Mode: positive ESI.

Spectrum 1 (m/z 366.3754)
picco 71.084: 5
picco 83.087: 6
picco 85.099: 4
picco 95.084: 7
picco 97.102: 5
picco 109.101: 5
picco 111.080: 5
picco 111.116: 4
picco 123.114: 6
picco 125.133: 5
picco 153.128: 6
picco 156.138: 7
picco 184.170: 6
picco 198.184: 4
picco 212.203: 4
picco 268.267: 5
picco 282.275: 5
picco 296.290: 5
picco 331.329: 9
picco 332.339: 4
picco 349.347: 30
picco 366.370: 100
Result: Probably FA 24:1 amide, C24H47NO, as [M+H]+. RT = 873 s.
Peak assignments: 366.370 precursor; 349.347 C24H45O+ loss of NH3; 212.203 C13H26NO+; 198.184 C12H24NO+; 184.170 C11H22NO+; 156.138 C9H18NO+; 153.128 C10H17O+; 125.133 C9H17+; 111.116 C8H15+; 111.080 C7H11O+; 109.101 C8H13+; 97.102 C7H13+; 95.084 C7H11+; 83.087 C6H11+; 71.084 C5H11+

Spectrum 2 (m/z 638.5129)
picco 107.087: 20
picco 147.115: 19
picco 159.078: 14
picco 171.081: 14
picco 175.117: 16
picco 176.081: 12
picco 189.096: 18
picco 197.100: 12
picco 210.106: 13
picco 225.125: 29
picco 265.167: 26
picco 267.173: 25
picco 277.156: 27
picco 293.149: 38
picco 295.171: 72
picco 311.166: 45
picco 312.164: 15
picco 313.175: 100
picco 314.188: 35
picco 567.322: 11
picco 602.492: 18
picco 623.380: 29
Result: Precursor loses 2 H2O to 602.492. RT = 901 s

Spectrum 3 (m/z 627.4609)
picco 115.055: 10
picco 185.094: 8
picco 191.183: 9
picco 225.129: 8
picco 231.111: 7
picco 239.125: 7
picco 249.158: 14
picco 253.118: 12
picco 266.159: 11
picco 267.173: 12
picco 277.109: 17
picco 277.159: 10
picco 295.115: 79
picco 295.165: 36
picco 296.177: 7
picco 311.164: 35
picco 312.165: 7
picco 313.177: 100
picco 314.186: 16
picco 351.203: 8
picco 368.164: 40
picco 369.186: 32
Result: Ion formula probably C39H63O6+. This scan alone may not settle the call. RT = 855 s.
Peak assignments: 313.177 C20H25O3+; 311.164 C20H23O3+; 295.115 C15H19O6+; 277.159 C20H21O+; 277.109 C15H17O5+; 267.173 C19H23O+; 239.125 C13H19O4+; 225.129 C16H17O+; 185.094 C13H13O+; 115.055 C9H7+

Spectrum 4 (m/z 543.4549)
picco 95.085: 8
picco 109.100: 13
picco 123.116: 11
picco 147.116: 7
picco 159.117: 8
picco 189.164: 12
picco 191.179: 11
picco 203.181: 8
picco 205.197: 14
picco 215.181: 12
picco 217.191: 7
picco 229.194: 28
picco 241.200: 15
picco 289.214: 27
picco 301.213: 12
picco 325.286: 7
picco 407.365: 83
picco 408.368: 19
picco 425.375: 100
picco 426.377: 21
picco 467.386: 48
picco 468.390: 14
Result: Ion formula probably C34H59N2O3+. This ion alone may not settle the call. RT = 864 s.
Peak assignments: 467.386 C32H51O2+ loss of C2H8N2O; 301.213 C20H29O2+; 289.214 C19H29O2+; 229.194 C17H25+; 217.191 C11H25N2O2+; 215.181 C16H23+; 203.181 C15H23+; 191.179 C14H23+; 189.164 C14H21+; 159.117 C12H15+; 147.116 C11H15+; 123.116 C9H15+; 109.100 C8H13+; 95.085 C7H11+

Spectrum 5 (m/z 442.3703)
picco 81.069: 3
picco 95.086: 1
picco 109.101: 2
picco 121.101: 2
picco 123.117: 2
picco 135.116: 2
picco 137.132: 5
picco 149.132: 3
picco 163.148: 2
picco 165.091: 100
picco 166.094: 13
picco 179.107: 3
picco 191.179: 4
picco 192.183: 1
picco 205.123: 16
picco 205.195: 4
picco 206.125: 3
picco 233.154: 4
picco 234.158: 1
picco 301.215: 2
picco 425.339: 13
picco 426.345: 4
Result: Tentatively alpha-Tocotrienol, CC(C)=CCCC(C)=CCCC(C)=CCCC1(C)CCc2c(C)c(O)c(C)c(C)c2O1 or a related isomer (C29H44O2, [M+NH4]+). Likely class: Prenol lipids. RT = 857 s.
Chance of each structure for C29H44O2 [M+NH4]+: alpha-Tocotrienol, CC(C)=CCCC(C)=CCCC(C)=CCCC1(C)CCc2c(C)c(O)c(C)c(C)c2O1: 0.48; COc1cc2c(c(C)c1C)OC(C)(CCC=C(C)CCC=C(C)CCC=C(C)C)CC2: 0.03; something else: 0.49
Peak assignments: 425.339 C29H45O2+ loss of NH3; 205.195 C15H25+; 205.123 C13H17O2+; 191.179 C14H23+; 165.091 C10H13O2+; 137.132 C10H17+

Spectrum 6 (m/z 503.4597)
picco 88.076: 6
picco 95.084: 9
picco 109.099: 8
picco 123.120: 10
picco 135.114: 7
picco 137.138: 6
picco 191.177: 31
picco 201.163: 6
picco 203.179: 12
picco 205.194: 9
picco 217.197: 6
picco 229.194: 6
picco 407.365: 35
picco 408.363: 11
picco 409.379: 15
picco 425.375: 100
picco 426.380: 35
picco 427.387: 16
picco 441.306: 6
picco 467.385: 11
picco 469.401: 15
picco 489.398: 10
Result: Ranked ion formulas (unconfirmed): C32H59N2O2+ (score 0.17, explains 67%). By mass alone: 88.076 C4H10NO+. RT = 868 s

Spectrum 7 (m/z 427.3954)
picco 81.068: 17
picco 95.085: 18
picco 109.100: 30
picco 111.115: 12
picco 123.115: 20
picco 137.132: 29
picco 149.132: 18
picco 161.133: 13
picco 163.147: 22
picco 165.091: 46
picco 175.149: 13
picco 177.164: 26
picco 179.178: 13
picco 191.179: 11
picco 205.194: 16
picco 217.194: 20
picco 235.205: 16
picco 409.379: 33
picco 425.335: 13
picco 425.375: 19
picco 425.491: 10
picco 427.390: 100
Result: Ion formula C30H51O+; adduct and structure open. RT = 867 s.
Peak assignments: 427.390 precursor; 409.379 C30H49+ loss of H2O; 235.205 C16H27O+; 217.194 C16H25+; 205.194 C15H25+; 191.179 C14H23+; 179.178 C13H23+; 177.164 C13H21+; 175.149 C13H19+; 163.147 C12H19+; 161.133 C12H17+; 149.132 C11H17+; 137.132 C10H17+; 123.115 C9H15+; 111.115 C8H15+; 109.100 C8H13+; 95.085 C7H11+; 81.068 C6H9+

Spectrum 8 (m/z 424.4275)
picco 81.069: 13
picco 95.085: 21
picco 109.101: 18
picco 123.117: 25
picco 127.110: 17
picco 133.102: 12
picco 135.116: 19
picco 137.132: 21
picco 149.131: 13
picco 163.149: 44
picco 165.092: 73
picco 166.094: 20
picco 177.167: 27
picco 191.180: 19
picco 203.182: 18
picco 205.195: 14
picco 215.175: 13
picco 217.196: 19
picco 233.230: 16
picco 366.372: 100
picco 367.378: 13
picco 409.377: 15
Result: By mass alone: 163.149 C12H19+, 123.117 C9H15+. RT = 871 s

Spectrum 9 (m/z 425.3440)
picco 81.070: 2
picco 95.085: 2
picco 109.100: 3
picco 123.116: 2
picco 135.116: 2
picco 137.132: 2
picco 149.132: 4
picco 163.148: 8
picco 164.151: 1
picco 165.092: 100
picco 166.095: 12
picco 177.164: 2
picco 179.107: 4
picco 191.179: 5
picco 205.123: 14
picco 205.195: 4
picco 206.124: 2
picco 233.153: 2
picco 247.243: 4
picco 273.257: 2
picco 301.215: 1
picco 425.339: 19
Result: Tentatively alpha-Tocotrienol, CC(C)=CCCC(C)=CCCC(C)=CCCC1(C)CCc2c(C)c(O)c(C)c(C)c2O1 or a related isomer (C29H44O2, [M+H]+). Likely class: Prenol lipids. RT = 859 s.
Chance of each structure for C29H44O2 [M+H]+: alpha-Tocotrienol, CC(C)=CCCC(C)=CCCC(C)=CCCC1(C)CCc2c(C)c(O)c(C)c(C)c2O1: 0.37; C=C(CCC=C(C)CCC=C(C)CCC=C(C)C)CCc1c(C)c(O)c(C)c(C)c1O: 0.08; COc1cc2c(c(C)c1C)OC(C)(CCC=C(C)CCC=C(C)CCC=C(C)C)CC2: 0.04; something else: 0.51
Peak assignments: 425.339 precursor; 205.195 C15H25+; 205.123 C13H17O2+; 191.179 C14H23+; 165.092 C10H13O2+; 163.148 C12H19+

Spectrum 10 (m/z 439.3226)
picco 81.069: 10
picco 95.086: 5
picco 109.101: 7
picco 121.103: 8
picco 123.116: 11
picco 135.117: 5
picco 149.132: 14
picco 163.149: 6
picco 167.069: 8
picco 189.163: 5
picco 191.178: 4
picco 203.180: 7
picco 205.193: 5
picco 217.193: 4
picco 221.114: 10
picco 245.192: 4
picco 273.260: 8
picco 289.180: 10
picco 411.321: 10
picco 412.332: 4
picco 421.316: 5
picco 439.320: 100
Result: Ion formula C29H43O3+; adduct and structure open. This scan alone may not settle the call. RT = 896 s.
Chance of each structure for C29H42O3 [M+H]+: CC(C)=CCCC(C)=CCCC(C)=CCCC1(C)CCc2c(C=O)c(O)c(C)c(C)c2O1: 0.15; CC(C)=CCCC(C)=CCCC(C)=CCCC1(C)CCc2c(C)c(OC=O)cc(C)c2O1: 0.03; CC(C)=CCCC(C)=CCCC(C)=CCCC1(C)CCc2c(C)c(O)c(C=O)c(C)c2O1: 0.03; something else: 0.79
Peak assignments: 439.320 precursor; 411.321 C28H43O2+ loss of CO; 289.180 C18H25O3+; 273.260 C20H33+; 245.192 C17H25O+; 221.114 C13H17O3+; 217.193 C16H25+; 205.193 C15H25+; 203.180 C15H23+; 191.178 C14H23+; 189.163 C14H21+; 167.069 C9H11O3+; 163.149 C12H19+; 149.132 C11H17+; 135.117 C10H15+; 123.116 C9H15+; 121.103 C9H13+; 109.101 C8H13+; 95.086 C7H11+; 81.069 C6H9+

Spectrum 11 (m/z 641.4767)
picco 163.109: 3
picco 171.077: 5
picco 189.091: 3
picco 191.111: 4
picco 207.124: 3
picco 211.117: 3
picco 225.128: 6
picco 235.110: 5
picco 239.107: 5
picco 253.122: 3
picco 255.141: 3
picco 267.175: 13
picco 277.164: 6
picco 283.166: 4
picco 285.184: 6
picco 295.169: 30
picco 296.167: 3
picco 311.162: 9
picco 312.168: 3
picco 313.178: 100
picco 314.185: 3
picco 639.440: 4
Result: Ion formula probably C40H65O6+. RT = 882 s.
Peak assignments: 313.178 C20H25O3+; 311.162 C20H23O3+; 285.184 C19H25O2+; 283.166 C19H23O2+; 277.164 C13H25O6+; 267.175 C19H23O+; 239.107 C16H15O2+; 235.110 C17H15O+; 225.128 C16H17O+

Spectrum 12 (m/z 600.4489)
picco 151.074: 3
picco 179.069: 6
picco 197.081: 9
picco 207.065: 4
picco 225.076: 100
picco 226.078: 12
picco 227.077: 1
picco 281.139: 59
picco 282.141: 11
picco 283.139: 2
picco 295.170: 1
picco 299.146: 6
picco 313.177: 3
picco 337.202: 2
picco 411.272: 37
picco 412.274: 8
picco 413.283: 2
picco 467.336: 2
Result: Ion formula probably C33H62NO8+. RT = 882 s.
Peak assignments: 411.272 C23H39O6+; 299.146 C15H23O6+; 281.139 C15H21O5+; 225.076 C11H13O5+; 207.065 C11H11O4+; 197.081 C10H13O4+; 179.069 C10H11O3+

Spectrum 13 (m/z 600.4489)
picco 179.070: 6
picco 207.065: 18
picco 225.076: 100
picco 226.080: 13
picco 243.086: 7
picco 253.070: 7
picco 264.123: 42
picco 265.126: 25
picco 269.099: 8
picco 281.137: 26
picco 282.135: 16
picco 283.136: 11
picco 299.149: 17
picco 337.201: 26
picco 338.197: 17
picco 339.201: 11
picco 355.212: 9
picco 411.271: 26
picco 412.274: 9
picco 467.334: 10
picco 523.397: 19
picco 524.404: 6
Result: Ion formula probably C33H62NO8+. RT = 906 s.
Peak assignments: 523.397 C31H55O6+ loss of C2H7NO2; 467.334 C27H47O6+; 411.271 C23H39O6+; 355.212 C19H31O6+; 339.201 C15H31O8+; 299.149 C15H23O6+; 283.136 C11H23O8+; 282.135 C14H20NO5+; 281.137 C15H21O5+; 269.099 C13H17O6+; 265.126 C11H21O7+; 264.123 C14H18NO4+; 253.070 C12H13O6+; 243.086 C11H15O6+; 225.076 C11H13O5+; 207.065 C11H11O4+; 179.070 C10H11O3+

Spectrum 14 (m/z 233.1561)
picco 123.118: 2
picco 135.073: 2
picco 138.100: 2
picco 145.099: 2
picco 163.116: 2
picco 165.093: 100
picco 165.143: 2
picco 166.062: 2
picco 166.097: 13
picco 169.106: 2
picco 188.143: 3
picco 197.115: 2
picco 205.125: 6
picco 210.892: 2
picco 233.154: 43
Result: Ranked ion formulas (unconfirmed): C12H25O2S+ (score 0.23, explains 52%). Precursor loses C5H8 to 165.093. RT = 863 s

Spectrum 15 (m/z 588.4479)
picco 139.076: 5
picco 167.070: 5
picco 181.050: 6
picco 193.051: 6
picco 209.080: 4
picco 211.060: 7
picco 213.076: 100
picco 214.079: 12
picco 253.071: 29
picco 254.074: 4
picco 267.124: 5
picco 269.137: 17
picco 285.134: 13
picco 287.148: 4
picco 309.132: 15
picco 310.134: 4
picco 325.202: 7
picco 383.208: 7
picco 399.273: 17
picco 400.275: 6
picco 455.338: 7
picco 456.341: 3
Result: Ion C32H62NO8+, likely [M+NH4]+ of C32H58O8; structure open. This scan alone may not settle the call. RT = 858 s.
Chance of each structure for C32H58O8 [M+NH4]+: tris(2-ethylhexyl) 2-acetyloxypropane-1,2,3-tricarboxylate, CCCCC(CC)COC(=O)CC(CC(=O)OCC(CC)CCCC)(OC(C)=O)C(=O)OCC(CC)CCCC: 0.18; something else: 0.82
Peak assignments: 455.338 C26H47O6+; 399.273 C22H39O6+; 309.132 C16H21O6+; 285.134 C14H21O6+; 269.137 C14H21O5+; 267.124 C14H19O5+; 253.071 C12H13O6+; 213.076 C10H13O5+; 211.060 C10H11O5+; 193.051 C10H9O4+; 181.050 C9H9O4+; 167.070 C9H11O3+; 139.076 C8H11O2+

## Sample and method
Species: Euphorbia abdelkuri
Mass spectrometer: Maxis II q-TOF
Preparation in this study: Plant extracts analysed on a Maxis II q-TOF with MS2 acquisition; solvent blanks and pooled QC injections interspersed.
Data set: Various plant parts
